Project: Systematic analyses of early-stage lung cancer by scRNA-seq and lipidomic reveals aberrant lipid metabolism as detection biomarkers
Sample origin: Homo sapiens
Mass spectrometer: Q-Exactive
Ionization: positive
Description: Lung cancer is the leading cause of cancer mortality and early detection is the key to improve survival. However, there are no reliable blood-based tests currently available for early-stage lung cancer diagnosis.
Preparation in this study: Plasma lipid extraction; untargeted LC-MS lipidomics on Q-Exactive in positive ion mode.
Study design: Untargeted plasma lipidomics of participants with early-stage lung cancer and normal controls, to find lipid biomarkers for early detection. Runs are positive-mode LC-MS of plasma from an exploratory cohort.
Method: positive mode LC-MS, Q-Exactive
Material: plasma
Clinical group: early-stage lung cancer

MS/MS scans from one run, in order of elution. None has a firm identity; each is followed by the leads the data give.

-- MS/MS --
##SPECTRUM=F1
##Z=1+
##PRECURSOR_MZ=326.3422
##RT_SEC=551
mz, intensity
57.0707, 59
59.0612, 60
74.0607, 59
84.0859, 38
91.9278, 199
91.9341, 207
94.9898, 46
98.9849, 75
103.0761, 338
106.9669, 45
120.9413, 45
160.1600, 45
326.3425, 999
Composition C21H44NO+; not identified further. A better scan would help confirm this.

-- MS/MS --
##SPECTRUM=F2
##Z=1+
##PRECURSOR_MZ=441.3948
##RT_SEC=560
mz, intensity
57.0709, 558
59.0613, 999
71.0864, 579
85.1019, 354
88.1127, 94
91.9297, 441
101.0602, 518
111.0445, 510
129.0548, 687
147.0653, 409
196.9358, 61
C27H53O4+; most likely C27H52O4 as [M+H]+. No structure assigned. Class: Fatty Acyls.
Chance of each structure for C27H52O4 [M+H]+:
CCCCCCCCCCCCCOC(=O)CCCCC(=O)OCCCCCCCC (in silico) (14%)
other (86%)

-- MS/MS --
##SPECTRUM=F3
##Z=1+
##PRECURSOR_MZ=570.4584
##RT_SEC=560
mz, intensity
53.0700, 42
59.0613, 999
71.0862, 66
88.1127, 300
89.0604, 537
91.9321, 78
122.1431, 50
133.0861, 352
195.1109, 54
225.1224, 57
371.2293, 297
Best ion formula, uncertain: C29H64NO9+. This spectrum alone may not be enough to confirm it.

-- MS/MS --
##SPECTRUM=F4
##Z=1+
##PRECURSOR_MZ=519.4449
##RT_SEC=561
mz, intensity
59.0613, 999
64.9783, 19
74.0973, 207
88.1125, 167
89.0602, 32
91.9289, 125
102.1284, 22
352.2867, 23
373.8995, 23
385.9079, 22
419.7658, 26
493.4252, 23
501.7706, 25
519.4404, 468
By mass alone: 88.1125 C5H14N+, 74.0973 C4H12N+, 59.0613 C2H7N2+.

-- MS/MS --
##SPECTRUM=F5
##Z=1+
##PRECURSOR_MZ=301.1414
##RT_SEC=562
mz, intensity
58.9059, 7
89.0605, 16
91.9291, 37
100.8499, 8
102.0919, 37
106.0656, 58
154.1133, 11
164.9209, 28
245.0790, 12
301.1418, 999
Losses from the precursor: C4H8 to 245.0790. By mass alone: 106.0656 C7H8N+, 89.0605 C4H9O2+. Possible markers: 89.0605 (polyethylene glycol unit).

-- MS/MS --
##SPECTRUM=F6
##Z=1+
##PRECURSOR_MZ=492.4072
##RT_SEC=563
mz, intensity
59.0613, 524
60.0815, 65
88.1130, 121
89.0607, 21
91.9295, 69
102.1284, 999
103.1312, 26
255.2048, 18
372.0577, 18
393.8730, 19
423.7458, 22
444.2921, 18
Fragments: 102.1284 C6H16N+, 88.1130 C5H14N+, 60.0815 C3H10N+. Best ion formula, uncertain: C30H54NO4+.

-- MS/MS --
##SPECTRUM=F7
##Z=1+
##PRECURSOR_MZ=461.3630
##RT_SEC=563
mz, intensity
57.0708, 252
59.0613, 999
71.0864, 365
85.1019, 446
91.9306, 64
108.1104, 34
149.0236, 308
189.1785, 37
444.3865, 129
Assigned ions: 149.0236 C8H5O3+, 85.1019 C6H13+, 71.0864 C5H11+, 57.0708 C4H9+. C29H49O4+; most likely C29H48O4 as [M+H]+. No structure assigned. Class: Benzene and substituted derivatives.
Chance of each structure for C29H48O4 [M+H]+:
CC(C)CCCCCCCCOC(=O)c1ccccc1C(=O)OCCCCCCCC(C)C (10%)
1-O-decyl 2-O-undecyl benzene-1,2-dicarboxylate, CCCCCCCCCCCOC(=O)c1ccccc1C(=O)OCCCCCCCCCC (8%)
CC(C)CCCCCCCCCCOC(=O)c1ccccc1C(=O)OCCCCCC(C)C (5%)
1-O-decyl 2-O-(9-methyldecyl) benzene-1,2-dicarboxylate, CCCCCCCCCCOC(=O)c1ccccc1C(=O)OCCCCCCCCC(C)C (4%)
2-O-(8-methylnonyl) 1-O-undecyl benzene-1,2-dicarboxylate, CCCCCCCCCCCOC(=O)c1ccccc1C(=O)OCCCCCCCC(C)C (3%)
other (70%)

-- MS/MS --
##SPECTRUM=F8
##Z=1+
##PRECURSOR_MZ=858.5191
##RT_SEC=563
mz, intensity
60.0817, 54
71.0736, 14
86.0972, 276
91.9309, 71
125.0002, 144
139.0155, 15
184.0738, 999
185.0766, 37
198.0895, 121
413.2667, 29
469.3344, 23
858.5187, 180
By mass alone: 86.0972 C5H12N+, 60.0817 C3H10N+.

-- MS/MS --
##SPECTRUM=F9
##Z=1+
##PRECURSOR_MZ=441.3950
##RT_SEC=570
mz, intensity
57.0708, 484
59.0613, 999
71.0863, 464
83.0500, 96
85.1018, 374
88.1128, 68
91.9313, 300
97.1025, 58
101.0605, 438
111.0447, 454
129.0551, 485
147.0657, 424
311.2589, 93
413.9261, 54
Assigned ions: 129.0551 C6H9O3+, 57.0708 C4H9+. C27H53O4+; most likely C27H52O4 as [M+H]+. No structure assigned. Class: Fatty Acyls.
Chance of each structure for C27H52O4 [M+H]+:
CCCCCCCCCCCCCOC(=O)CCCCC(=O)OCCCCCCCC (in silico) (14%)
other (86%)

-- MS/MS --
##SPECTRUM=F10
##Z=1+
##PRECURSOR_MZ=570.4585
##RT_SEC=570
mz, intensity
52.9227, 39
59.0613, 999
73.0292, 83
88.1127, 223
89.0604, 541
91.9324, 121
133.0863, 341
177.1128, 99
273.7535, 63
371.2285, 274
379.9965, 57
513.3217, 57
Best ion formula, uncertain: C29H64NO9+. This spectrum alone may not be enough to confirm it.

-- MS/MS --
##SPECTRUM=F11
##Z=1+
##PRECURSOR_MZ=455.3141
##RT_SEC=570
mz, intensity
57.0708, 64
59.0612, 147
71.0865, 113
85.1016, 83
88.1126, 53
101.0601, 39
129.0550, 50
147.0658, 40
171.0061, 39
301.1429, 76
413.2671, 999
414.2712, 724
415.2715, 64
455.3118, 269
Losses from the precursor: C3H6 to 413.2671. Peaks explained: 413.2671 C24H38NaO4+, 71.0865 C5H11+. Best ion formula, uncertain: C27H44NaO4+.
Chance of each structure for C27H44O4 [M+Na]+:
1-O-hexadecyl 2-O-propan-2-yl benzene-1,2-dicarboxylate, CCCCCCCCCCCCCCCCOC(=O)c1ccccc1C(=O)OC(C)C (29%)
other (71%)

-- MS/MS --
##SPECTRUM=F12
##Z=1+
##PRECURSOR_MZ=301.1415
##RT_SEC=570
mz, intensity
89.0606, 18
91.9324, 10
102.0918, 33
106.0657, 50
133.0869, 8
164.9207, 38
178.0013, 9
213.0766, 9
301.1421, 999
By mass alone: 106.0657 C7H8N+, 89.0606 C4H9O2+. Possible markers: 89.0606 (polyethylene glycol unit).

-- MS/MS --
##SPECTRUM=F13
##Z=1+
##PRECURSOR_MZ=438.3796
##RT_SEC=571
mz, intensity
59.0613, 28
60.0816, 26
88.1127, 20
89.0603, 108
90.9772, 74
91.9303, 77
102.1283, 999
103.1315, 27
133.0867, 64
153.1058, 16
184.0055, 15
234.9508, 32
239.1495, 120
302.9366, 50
Best ion formula, uncertain: C23H52NO6+.

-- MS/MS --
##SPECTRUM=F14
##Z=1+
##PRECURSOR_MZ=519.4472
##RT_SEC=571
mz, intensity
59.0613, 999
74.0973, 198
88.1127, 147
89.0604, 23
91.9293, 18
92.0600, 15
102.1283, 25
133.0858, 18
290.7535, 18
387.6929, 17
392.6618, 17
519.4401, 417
By mass alone: 88.1127 C5H14N+, 74.0973 C4H12N+, 59.0613 C2H7N2+.

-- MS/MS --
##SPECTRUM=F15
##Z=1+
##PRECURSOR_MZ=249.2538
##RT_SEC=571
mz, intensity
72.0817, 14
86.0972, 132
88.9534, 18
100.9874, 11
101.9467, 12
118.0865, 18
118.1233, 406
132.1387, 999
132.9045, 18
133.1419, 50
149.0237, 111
By mass alone: 132.1387 C7H18NO+, 118.1233 C6H16NO+.
